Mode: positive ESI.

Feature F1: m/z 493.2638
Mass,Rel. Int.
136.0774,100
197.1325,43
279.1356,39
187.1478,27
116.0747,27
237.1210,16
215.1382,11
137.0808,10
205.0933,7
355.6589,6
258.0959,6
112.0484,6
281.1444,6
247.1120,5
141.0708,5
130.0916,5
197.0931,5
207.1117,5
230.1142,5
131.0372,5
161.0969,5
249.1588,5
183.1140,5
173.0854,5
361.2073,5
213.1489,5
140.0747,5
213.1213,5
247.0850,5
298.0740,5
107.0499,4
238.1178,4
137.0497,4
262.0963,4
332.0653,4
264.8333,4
Ion formula probably C24H37N4O7+. Retention 168 s.
Annotated peaks: 107.0499 = C7H7O+; 136.0774 = C8H10NO+; 141.0708 = C11H9+; 161.0969 = C11H13O+; 183.1140 = C9H15N2O2+; 187.1478 = C14H19+; 197.0931 = C9H13N2O3+; 197.1325 = C15H17+; 205.0933 = C6H13N4O4+; 213.1213 = C5H17N4O5+; 213.1489 = C12H21O3+; 215.1382 = C10H19N2O3+; 230.1142 = C9H16N3O4+; 237.1210 = C7H17N4O5+; 247.0850 = C11H11N4O3+; 247.1120 = C18H15O+; 279.1356 = C14H19N2O4+

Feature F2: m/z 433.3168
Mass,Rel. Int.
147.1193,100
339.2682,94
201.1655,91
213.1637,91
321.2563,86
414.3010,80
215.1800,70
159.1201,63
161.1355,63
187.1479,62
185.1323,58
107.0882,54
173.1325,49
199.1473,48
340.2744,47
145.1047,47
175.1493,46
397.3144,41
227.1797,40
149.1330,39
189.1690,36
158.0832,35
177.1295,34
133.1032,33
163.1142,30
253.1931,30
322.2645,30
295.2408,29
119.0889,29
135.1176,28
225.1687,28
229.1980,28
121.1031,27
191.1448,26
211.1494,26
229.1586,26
Low-mass fragments fit 135.1176 C10H15+, 121.1031 C9H13+. No confident formula. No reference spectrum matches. Retention 321 s.

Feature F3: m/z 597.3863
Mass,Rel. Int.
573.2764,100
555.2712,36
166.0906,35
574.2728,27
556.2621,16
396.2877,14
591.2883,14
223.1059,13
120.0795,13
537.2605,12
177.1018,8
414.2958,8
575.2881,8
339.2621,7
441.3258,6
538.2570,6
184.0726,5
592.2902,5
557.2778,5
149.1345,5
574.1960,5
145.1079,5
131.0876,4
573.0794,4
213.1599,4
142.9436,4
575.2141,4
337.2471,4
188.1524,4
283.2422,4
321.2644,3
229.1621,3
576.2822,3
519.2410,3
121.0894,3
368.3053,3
Ion formula C35H53N2O6+; adduct and structure open. A better scan would help confirm this. Much of the strong signal is not assigned to this ion. Retention 331 s.

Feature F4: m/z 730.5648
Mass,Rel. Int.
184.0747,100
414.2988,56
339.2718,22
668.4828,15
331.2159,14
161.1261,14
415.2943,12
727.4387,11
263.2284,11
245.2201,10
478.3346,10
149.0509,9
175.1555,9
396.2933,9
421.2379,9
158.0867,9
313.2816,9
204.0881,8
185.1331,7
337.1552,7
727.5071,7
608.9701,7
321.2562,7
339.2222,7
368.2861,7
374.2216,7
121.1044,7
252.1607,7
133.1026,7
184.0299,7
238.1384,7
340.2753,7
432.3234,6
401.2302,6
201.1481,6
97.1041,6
Low-mass fragments fit 133.1026 C10H13+. No confident formula. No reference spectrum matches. Retention 431 s.

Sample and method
Source given for the study: animalia
Acquired on: maXis
Preparation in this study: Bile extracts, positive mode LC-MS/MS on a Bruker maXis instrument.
Material: bile
Method: positive mode LC-MS/MS, maXis
Data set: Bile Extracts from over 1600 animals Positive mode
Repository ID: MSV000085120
